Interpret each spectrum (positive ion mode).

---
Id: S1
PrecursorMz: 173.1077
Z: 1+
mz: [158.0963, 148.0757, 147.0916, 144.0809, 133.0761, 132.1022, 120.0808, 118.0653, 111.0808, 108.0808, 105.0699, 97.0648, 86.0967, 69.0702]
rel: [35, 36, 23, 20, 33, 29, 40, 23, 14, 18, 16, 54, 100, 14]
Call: Ion formula probably C11H13N2+. A better scan would help confirm this. Eluted at 1.9 min.

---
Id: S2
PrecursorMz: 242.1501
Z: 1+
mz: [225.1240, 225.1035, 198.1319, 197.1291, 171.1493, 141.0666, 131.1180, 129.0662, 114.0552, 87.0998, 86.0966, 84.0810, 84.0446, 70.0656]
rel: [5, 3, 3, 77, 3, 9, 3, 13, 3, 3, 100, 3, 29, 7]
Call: [M+H]+ of C11H19N3O3; a weak lead is CC(C)CC1NC(=O)C(CCC(N)=O)NC1=O or something close to it. Likely class: Carboxylic acids and derivatives. Eluted at 1.9 min.
Possible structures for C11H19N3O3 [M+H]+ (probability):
0.51 CC(C)CC1NC(=O)C(CCC(N)=O)NC1=O
0.14 CC(C)CC(NC(=O)C1CCC(=O)N1)C(N)=O
0.35 something else
Peak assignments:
m/z 225.1240 C11H17N2O3+ (loss of NH3)
m/z 197.1291 C10H17N2O2+ (loss of CH3NO)
m/z 141.0666 C6H9N2O2+
m/z 129.0662 C5H9N2O2+
m/z 86.0966 C5H12N+
m/z 84.0446 C4H6NO+
m/z 70.0656 C4H8N+

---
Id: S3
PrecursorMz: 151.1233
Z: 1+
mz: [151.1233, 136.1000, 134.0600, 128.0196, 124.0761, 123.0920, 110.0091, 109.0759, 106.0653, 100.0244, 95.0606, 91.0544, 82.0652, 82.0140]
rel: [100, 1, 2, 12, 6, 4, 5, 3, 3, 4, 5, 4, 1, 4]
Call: Ion formula probably C9H15N2+. A better scan would help confirm this. Eluted at 1.9 min.

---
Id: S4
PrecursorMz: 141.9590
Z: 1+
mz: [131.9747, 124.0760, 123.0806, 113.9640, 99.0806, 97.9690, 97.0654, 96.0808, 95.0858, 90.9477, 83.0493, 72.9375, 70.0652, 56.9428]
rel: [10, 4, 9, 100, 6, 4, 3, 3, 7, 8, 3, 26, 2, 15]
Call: Probably not a sample metabolite as such: iron adduct ion, FeC3H4NO2+. Eluted at 1.9 min.

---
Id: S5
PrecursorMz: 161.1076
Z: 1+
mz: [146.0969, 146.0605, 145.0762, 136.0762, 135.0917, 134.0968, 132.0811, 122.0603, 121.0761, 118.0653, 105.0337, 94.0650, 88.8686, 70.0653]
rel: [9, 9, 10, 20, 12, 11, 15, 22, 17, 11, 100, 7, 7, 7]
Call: Ion formula probably C10H13N2+. A better scan would help confirm this. Some main peaks are unassigned, so the spectrum may be mixed. Eluted at 1.9 min.

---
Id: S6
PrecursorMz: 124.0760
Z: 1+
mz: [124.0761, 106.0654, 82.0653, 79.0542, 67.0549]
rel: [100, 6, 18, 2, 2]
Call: Ion C7H10NO+, likely [M+H]+ of C7H9NO; structure open. Eluted at 1.9 min.
Possible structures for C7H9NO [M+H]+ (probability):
0.16 1-(1,4-dihydropyridin-3-yl)ethanone, CC(=O)C1=CNC=CC1
0.08 2-Acetyl-1-methylpyrrole, CC(=O)c1cccn1C
0.04 1-(2-methyl-3H-pyrrol-5-yl)ethanone, CC(=O)C1=CCC(C)=N1
0.72 something else
Peak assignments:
m/z 124.0761 C7H10NO+ precursor
m/z 106.0654 C7H8N+ (loss of H2O)
m/z 82.0653 C5H8N+ (loss of C2H2O)
m/z 79.0542 C6H7+ (loss of CH3NO)
m/z 67.0549 C5H7+ (loss of C2H3NO)

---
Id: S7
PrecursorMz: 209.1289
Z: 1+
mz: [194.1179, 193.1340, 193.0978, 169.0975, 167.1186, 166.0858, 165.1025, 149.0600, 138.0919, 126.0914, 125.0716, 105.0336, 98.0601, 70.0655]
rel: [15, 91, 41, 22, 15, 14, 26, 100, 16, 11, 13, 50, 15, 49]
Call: The ion is C11H17N2O2+. A better scan would help confirm this. Eluted at 1.9 min.
Peak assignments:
m/z 193.0978 C10H13N2O2+ (loss of CH4)
m/z 169.0975 C8H13N2O2+ (loss of C3H4)
m/z 167.1186 C9H15N2O+ (loss of C2H2O)
m/z 166.0858 C9H12NO2+ (loss of C2H5N)
m/z 165.1025 C9H13N2O+ (loss of C2H4O)
m/z 149.0600 C9H9O2+ (loss of C2H8N2)
m/z 138.0919 C8H12NO+ (loss of C3H5NO)
m/z 126.0914 C7H12NO+ (loss of C4H5NO)
m/z 125.0716 C6H9N2O+ (loss of C5H8O)
m/z 105.0336 C7H5O+
m/z 98.0601 C5H8NO+
m/z 70.0655 C4H8N+

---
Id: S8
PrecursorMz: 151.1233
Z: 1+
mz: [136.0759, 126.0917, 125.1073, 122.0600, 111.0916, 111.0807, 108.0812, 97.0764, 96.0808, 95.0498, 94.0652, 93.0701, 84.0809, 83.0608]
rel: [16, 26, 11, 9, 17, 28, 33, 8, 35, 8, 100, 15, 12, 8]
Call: Ion formula probably C9H15N2+. A better scan would help confirm this. Eluted at 2.0 min.
Peak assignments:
m/z 125.1073 C7H13N2+ (loss of C2H2)
m/z 111.0916 C6H11N2+ (loss of C3H4)
m/z 108.0812 C7H10N+ (loss of C2H5N)
m/z 97.0764 C5H9N2+ (loss of C4H6)
m/z 96.0808 C6H10N+ (loss of C3H5N)
m/z 94.0652 C6H8N+ (loss of C3H7N)
m/z 93.0701 C7H9+ (loss of C2H6N2)
m/z 84.0809 C5H10N+ (loss of C4H5N)
m/z 83.0608 C4H7N2+ (loss of C5H8)

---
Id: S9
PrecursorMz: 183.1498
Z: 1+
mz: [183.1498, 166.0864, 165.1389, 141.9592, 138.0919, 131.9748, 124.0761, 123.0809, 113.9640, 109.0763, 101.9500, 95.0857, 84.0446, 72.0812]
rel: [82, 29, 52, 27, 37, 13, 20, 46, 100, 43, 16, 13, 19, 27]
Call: Losses from the precursor: H2O to 165.1389, C2H7N to 138.0919, C3H9N to 124.0761. Low-mass fragments fit 165.1389 C10H17N2+, 138.0919 C8H12NO+, 124.0761 C7H10NO+, 123.0809 C8H11O+, 109.0763 C6H9N2+, 95.0857 C7H11+, 84.0446 C4H6NO+, 72.0812 C4H10N+. Often a marker: 84.0446 (glutamate or glutamine fragment); isomers are possible. No formula scored well. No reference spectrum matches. Eluted at 2.0 min.

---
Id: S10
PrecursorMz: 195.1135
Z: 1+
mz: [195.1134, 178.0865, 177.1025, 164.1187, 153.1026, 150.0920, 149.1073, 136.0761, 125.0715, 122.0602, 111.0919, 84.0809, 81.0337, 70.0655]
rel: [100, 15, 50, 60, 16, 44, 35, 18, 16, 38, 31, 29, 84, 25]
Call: Ion C10H15N2O2+, likely [M+H]+ of C10H14N2O2; structure open. Eluted at 2.0 min.
Peak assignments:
m/z 195.1134 C10H15N2O2+ precursor
m/z 178.0865 C10H12NO2+ (loss of NH3)
m/z 177.1025 C10H13N2O+ (loss of H2O)
m/z 153.1026 C8H13N2O+ (loss of C2H2O)
m/z 150.0920 C9H12NO+ (loss of CH3NO)
m/z 149.1073 C9H13N2+ (loss of CH2O2)
m/z 136.0761 C8H10NO+ (loss of C2H5NO)
m/z 125.0715 C6H9N2O+ (loss of C4H6O)
m/z 122.0602 C7H8NO+ (loss of C3H7NO)
m/z 111.0919 C6H11N2+ (loss of C4H4O2)
m/z 84.0809 C5H10N+
m/z 81.0337 C5H5O+
m/z 70.0655 C4H8N+

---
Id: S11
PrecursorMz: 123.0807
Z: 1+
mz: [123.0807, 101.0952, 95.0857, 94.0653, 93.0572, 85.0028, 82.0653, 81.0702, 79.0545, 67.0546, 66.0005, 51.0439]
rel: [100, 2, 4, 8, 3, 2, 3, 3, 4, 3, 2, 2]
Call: The ion is C8H11O+. A better scan would help confirm this. Eluted at 2.0 min.

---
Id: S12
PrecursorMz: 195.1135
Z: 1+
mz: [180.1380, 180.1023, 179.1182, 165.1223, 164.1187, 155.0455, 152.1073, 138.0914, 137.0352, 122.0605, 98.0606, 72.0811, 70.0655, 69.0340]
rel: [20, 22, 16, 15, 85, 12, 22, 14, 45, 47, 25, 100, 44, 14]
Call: Ion C10H15N2O2+, likely [M+H]+ of C10H14N2O2; structure open. A better scan would help confirm this. Eluted at 2.0 min.
Peak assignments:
m/z 152.1073 C9H14NO+ (loss of HNCO)
m/z 138.0914 C8H12NO+ (loss of C2H3NO)
m/z 137.0352 C6H5N2O2+ (loss of C4H10)
m/z 122.0605 C7H8NO+ (loss of C3H7NO)
m/z 98.0606 C5H8NO+ (loss of C5H7NO)
m/z 72.0811 C4H10N+
m/z 70.0655 C4H8N+
m/z 69.0340 C4H5O+

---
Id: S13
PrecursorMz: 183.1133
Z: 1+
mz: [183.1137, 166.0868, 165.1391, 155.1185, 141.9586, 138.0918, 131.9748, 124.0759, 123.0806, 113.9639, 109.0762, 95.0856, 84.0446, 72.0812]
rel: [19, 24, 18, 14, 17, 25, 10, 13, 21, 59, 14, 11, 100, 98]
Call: Ion formula probably C9H15N2O2+. A better scan would help confirm this. Eluted at 2.0 min.
Peak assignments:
m/z 183.1137 C9H15N2O2+ precursor
m/z 166.0868 C9H12NO2+ (loss of NH3)
m/z 155.1185 C8H15N2O+ (loss of CO)
m/z 138.0918 C8H12NO+ (loss of CH3NO)
m/z 124.0759 C7H10NO+ (loss of C2H5NO)
m/z 123.0806 C8H11O+ (loss of CH4N2O)
m/z 109.0762 C6H9N2+ (loss of C3H6O2)
m/z 95.0856 C7H11+ (loss of C2H4N2O2)
m/z 84.0446 C4H6NO+ (loss of C5H9NO)
m/z 72.0812 C4H10N+

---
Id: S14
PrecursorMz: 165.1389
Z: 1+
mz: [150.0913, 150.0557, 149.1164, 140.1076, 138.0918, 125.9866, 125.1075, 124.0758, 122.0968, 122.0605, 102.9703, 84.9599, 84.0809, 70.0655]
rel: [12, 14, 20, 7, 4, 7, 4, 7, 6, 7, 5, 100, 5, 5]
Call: The ion is C10H17N2+. A better scan would help confirm this. Some main peaks are unassigned, so the spectrum may be mixed. Eluted at 2.0 min.

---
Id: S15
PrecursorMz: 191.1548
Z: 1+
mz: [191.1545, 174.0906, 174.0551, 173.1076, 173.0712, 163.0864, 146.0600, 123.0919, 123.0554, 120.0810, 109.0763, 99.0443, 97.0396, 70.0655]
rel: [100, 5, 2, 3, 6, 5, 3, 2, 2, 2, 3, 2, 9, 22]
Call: Ion formula probably C12H19N2+. A better scan would help confirm this. Eluted at 2.0 min.

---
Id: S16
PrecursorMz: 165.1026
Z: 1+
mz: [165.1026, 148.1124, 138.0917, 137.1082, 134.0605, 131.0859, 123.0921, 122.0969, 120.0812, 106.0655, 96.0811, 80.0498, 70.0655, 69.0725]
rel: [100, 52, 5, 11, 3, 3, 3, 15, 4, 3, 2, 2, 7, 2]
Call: Ion formula probably C9H13N2O+. Eluted at 2.0 min.

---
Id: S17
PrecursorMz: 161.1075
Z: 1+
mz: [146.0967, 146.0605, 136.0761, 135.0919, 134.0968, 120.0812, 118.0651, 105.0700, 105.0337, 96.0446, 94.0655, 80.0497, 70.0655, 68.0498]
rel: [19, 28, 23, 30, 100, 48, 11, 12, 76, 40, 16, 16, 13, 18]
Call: Ion formula probably C10H13N2+. Eluted at 2.0 min.
Peak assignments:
m/z 135.0919 C8H11N2+ (loss of C2H2)
m/z 134.0968 C9H12N+ (loss of HCN)
m/z 120.0812 C8H10N+ (loss of C2H3N)
m/z 118.0651 C8H8N+ (loss of C2H5N)
m/z 105.0700 C8H9+ (loss of C2H4N2)
m/z 94.0655 C6H8N+ (loss of C4H5N)
m/z 80.0497 C5H6N+ (loss of C5H7N)
m/z 70.0655 C4H8N+ (loss of C6H5N)
m/z 68.0498 C4H6N+ (loss of C6H7N)

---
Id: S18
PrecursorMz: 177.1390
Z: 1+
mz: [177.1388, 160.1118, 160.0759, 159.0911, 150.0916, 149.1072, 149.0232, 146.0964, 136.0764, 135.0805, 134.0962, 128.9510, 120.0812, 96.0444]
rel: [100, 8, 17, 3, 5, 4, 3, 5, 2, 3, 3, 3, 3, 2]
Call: Ion formula probably C11H17N2+. Eluted at 2.0 min.

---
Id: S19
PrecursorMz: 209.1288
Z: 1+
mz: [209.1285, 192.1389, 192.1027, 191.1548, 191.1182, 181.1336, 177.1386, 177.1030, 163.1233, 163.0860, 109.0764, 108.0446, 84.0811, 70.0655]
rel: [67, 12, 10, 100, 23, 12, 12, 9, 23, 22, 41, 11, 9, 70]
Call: The ion is C11H17N2O2+. Eluted at 2.0 min.
Peak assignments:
m/z 209.1285 C11H17N2O2+ precursor
m/z 192.1027 C11H14NO2+ (loss of NH3)
m/z 191.1182 C11H15N2O+ (loss of H2O)
m/z 181.1336 C10H17N2O+ (loss of CO)
m/z 177.1030 C10H13N2O+ (loss of CH4O)
m/z 163.1233 C10H15N2+ (loss of CH2O2)
m/z 163.0860 C9H11N2O+ (loss of C2H6O)
m/z 109.0764 C6H9N2+
m/z 108.0446 C6H6NO+
m/z 84.0811 C5H10N+
m/z 70.0655 C4H8N+

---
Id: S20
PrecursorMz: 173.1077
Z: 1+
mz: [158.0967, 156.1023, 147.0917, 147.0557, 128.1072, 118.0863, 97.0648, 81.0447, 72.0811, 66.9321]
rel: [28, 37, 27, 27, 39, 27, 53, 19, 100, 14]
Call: Ion formula probably C11H13N2+. A better scan would help confirm this. Some main peaks are unassigned, so the spectrum may be mixed. Eluted at 2.0 min.

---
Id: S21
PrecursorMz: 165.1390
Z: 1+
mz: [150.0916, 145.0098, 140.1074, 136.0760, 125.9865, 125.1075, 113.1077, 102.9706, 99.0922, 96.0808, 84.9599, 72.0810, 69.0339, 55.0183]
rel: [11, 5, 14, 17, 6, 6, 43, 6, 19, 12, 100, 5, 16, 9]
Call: The ion is C10H17N2+. A better scan would help confirm this. Some main peaks are unassigned, so the spectrum may be mixed. Eluted at 2.0 min.

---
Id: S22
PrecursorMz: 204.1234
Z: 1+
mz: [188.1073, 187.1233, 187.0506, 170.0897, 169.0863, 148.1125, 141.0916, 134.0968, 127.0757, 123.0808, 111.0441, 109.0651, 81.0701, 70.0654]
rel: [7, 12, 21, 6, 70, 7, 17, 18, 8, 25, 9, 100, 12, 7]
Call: Losses from the precursor: H2O + NH3 to 169.0863. Candidate ion formulas, none certain: C9H18NO4+ (66% of fragment height). Under C9H18NO4+: peaks explained: 169.0863 C9H13O3+, 141.0916 C8H13O2+, 127.0757 C7H11O2+, 123.0808 C8H11O+, 111.0441 C6H7O2+, 109.0651 C7H9O+, 81.0701 C6H9+, 70.0654 C4H8N+. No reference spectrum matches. Eluted at 2.0 min.

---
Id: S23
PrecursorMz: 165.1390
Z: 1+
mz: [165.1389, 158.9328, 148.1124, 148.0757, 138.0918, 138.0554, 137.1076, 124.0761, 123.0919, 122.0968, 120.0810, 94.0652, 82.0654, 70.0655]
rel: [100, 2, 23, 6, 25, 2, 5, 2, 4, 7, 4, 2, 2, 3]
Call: The ion is C10H17N2+. Eluted at 2.0 min.
Peak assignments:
m/z 165.1389 C10H17N2+ precursor
m/z 148.1124 C10H14N+ (loss of NH3)
m/z 137.1076 C8H13N2+ (loss of C2H4)
m/z 123.0919 C7H11N2+ (loss of C3H6)
m/z 122.0968 C8H12N+ (loss of C2H5N)
m/z 120.0810 C8H10N+ (loss of C2H7N)
m/z 94.0652 C6H8N+ (loss of C4H9N)
m/z 82.0654 C5H8N+ (loss of C5H9N)
m/z 70.0655 C4H8N+ (loss of C6H9N)

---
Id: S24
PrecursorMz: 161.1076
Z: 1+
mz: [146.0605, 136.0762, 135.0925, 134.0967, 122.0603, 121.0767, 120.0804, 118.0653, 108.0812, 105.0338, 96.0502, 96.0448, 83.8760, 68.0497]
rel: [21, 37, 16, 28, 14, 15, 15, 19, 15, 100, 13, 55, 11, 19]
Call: Ion formula probably C10H13N2+. Some main peaks are unassigned, so the spectrum may be mixed. Eluted at 2.0 min.

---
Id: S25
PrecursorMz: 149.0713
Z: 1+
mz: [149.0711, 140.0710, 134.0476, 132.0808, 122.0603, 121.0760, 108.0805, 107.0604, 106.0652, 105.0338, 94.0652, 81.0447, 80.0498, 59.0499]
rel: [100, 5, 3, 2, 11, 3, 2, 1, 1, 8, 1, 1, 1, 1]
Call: Ion C8H9N2O+, likely [M+H]+ of C8H8N2O; structure open. Eluted at 2.0 min.
Peak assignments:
m/z 149.0711 C8H9N2O+ precursor
m/z 134.0476 C7H6N2O+•
m/z 122.0603 C7H8NO+ (loss of HCN)
m/z 121.0760 C7H9N2+ (loss of CO)
m/z 107.0604 C6H7N2+ (loss of C2H2O)
m/z 106.0652 C7H8N+ (loss of HNCO)
m/z 105.0338 C7H5O+ (loss of CH4N2)
m/z 94.0652 C6H8N+ (loss of C2HNO)
m/z 81.0447 C4H5N2+ (loss of C4H4O)
m/z 80.0498 C5H6N+ (loss of C3H3NO)

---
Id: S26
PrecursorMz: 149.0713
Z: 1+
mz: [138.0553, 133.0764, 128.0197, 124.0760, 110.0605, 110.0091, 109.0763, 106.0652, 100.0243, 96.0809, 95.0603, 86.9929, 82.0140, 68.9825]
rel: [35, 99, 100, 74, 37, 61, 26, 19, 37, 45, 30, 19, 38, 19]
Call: The ion is C8H9N2O+. A better scan would help confirm this. Some main peaks are unassigned, so the spectrum may be mixed. Eluted at 2.0 min.

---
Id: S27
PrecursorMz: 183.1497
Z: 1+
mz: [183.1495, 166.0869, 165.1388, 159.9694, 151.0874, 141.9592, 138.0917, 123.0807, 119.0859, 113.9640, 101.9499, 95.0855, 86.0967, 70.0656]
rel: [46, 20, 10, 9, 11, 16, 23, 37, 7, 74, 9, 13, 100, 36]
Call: Ion formula probably C10H19N2O+. Eluted at 2.0 min.
Peak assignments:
m/z 183.1495 C10H19N2O+ precursor
m/z 165.1388 C10H17N2+ (loss of H2O)
m/z 138.0917 C8H12NO+ (loss of C2H7N)
m/z 123.0807 C8H11O+ (loss of C2H8N2)
m/z 119.0859 C9H11+ (loss of CH8N2O)
m/z 95.0855 C7H11+ (loss of C3H8N2O)
m/z 86.0967 C5H12N+ (loss of C5H7NO)
m/z 70.0656 C4H8N+

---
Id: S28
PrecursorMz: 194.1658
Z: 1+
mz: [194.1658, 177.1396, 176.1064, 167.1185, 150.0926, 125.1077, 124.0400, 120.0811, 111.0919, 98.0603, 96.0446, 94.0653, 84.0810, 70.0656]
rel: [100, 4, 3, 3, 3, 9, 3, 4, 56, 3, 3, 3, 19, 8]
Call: Ion formula probably C11H20N3+. Eluted at 2.1 min.
Peak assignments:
m/z 194.1658 C11H20N3+ precursor
m/z 177.1396 C11H17N2+ (loss of NH3)
m/z 125.1077 C7H13N2+ (loss of C4H7N)
m/z 120.0811 C8H10N+ (loss of C3H10N2)
m/z 111.0919 C6H11N2+ (loss of C5H9N)
m/z 94.0653 C6H8N+
m/z 84.0810 C5H10N+
m/z 70.0656 C4H8N+

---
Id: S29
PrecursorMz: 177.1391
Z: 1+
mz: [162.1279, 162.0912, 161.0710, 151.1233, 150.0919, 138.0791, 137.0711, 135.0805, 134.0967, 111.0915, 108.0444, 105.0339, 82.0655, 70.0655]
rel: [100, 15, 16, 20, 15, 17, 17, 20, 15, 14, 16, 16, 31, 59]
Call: Ion formula probably C11H17N2+. A better scan would help confirm this. Eluted at 2.1 min.

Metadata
Organism: Homo sapiens
Instrument: Q Exactive
Method: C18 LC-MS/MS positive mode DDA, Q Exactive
Treatment: hydrogen peroxide bleaching
Material: tooth crown (enamel and dentin)
Dataset: phase 3 300 human teeth samples
